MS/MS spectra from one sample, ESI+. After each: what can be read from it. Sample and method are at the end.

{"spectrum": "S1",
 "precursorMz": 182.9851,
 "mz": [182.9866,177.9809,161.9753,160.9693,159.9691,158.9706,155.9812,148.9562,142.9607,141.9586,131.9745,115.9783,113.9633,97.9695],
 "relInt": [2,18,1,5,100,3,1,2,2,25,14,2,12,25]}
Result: Likely inorganic or metal-containing ion. (p = 0.80). It comes off at 10.0 min.

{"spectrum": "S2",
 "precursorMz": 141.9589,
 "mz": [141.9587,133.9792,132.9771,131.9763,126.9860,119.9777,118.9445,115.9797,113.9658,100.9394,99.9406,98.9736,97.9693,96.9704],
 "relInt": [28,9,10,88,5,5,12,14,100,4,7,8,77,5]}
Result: Likely inorganic or metal-containing ion. (p = 0.80). It comes off at 10.0 min.

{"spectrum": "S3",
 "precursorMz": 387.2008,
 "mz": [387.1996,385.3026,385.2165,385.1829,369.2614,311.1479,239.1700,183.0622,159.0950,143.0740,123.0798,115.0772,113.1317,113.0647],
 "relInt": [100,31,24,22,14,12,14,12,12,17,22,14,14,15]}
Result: Small ions: 113.1317 C8H17+. It comes off at 9.7 min.

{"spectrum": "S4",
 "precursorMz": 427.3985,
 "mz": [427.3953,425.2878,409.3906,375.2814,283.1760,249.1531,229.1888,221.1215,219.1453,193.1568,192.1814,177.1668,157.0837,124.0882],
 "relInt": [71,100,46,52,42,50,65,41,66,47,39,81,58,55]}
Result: Neutral losses: H2O to 409.3906. It comes off at 9.7 min.

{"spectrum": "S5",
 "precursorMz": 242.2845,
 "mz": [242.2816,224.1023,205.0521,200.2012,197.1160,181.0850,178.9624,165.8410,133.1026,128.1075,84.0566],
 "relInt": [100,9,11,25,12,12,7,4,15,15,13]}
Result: The ion is C16H36N+. A better scan would help confirm this. It comes off at 9.9 min.

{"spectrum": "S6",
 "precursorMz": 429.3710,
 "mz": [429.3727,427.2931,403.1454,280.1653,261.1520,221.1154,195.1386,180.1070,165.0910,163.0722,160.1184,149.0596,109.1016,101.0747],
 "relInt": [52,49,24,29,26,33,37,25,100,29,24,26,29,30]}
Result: Tentative composition C29H49O2+. Some main peaks are unassigned, so the spectrum may be mixed. It comes off at 9.8 min.

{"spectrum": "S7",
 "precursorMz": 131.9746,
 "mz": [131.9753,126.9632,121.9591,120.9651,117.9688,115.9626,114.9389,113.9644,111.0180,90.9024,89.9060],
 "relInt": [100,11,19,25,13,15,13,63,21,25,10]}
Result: Probably not a sample metabolite as such: iron adduct ion, FeC2H6NO2+. A better scan would help confirm this. (p = 0.93). It comes off at 10.0 min.

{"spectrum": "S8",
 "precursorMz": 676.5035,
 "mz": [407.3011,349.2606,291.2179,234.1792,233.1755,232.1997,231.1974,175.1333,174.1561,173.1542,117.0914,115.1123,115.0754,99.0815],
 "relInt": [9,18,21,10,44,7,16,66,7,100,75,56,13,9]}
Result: Small ions: 173.1542 C10H21O2+, 115.1123 C7H15O+, 99.0815 C6H11O+. It comes off at 9.5 min.

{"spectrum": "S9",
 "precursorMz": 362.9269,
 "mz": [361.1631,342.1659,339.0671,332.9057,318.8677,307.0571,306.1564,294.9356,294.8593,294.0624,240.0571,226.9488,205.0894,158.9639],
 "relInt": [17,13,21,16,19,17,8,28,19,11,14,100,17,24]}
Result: Likely inorganic or metal-containing ion. A better scan would help confirm this. (p = 0.77). It comes off at 9.9 min.

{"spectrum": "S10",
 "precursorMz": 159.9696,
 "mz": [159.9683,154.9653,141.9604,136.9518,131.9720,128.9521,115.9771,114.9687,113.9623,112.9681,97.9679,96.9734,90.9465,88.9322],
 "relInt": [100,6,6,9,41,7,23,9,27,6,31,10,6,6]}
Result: Likely inorganic or metal-containing ion. (p = 0.80). It comes off at 10.0 min.

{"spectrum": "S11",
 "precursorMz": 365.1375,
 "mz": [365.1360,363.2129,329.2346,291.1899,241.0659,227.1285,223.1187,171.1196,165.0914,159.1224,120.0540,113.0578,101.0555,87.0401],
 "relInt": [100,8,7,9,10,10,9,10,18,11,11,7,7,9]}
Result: Tentative composition C20H22NaO5+. Another ion of the same compound would help confirm this. It comes off at 9.8 min.

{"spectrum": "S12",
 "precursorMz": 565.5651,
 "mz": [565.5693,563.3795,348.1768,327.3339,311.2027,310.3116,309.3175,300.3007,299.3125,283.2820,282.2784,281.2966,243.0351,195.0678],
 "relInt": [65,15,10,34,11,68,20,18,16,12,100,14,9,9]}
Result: Tentative composition C36H73N2O2+. (p = 0.57). It comes off at 9.8 min.
Annotated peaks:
- m/z 565.5693 C36H73N2O2+ precursor
- m/z 327.3339 C20H43N2O+
- m/z 310.3116 C20H40NO+
- m/z 282.2784 C18H36NO+
- m/z 281.2966 C18H37N2+
Ranked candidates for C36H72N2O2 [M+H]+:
- 0.29 N-[2-(hexadecanoylamino)ethyl]octadecanamide, CCCCCCCCCCCCCCCCCC(=O)NCCNC(=O)CCCCCCCCCCCCCCC
- 0.11 N-[4-(hexadecanoylamino)butyl]hexadecanamide, CCCCCCCCCCCCCCCC(=O)NCCCCNC(=O)CCCCCCCCCCCCCCC
- 0.60 none of these

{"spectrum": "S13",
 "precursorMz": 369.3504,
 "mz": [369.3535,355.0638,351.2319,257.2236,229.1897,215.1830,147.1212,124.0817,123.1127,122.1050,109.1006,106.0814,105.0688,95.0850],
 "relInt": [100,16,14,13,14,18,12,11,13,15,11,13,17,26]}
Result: Tentative composition C27H45+. It comes off at 9.6 min.

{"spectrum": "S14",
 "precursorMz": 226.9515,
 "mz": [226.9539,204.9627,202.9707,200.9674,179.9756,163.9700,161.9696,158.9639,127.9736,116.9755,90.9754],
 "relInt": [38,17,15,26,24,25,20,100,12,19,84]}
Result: Likely inorganic or metal-containing ion. (p = 0.80). It comes off at 9.9 min.

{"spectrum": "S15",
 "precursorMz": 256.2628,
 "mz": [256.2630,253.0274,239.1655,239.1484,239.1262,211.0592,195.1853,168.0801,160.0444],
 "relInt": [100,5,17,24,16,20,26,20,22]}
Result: Tentative composition C16H34NO+. Some main peaks are unassigned, so the spectrum may be mixed. It comes off at 9.7 min.

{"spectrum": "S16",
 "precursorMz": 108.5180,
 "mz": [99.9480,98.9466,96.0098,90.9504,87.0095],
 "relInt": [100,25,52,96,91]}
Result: Likely inorganic or metal-containing ion. A better scan would help confirm this. (p = 0.76). It comes off at 10.0 min.

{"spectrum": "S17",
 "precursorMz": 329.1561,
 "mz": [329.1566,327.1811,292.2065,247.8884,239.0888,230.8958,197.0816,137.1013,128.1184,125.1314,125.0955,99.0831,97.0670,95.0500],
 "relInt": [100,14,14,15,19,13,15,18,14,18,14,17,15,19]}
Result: Small ions: 125.1314 C9H17+, 95.0500 C6H7O+. It comes off at 9.7 min.

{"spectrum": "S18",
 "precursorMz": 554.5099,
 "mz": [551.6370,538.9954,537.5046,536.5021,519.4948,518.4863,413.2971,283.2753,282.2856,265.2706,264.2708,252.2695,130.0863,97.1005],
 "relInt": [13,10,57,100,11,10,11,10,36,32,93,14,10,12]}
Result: Probably Cer 34:1;O3, C34H67NO4, as [M+H]+. It comes off at 9.6 min.

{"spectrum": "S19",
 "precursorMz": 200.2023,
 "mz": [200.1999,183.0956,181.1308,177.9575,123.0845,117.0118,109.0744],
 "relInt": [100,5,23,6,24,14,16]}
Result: Tentative composition C12H26NO+. A better scan would help confirm this. It comes off at 9.8 min.

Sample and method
Organism: Homo sapiens
Mass spectrometer: maXis
Preparation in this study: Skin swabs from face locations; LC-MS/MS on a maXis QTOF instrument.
Material: facial skin swab
Time: day 1, 0 hours after first use
Treatment: Colgate facial cleanser
Project: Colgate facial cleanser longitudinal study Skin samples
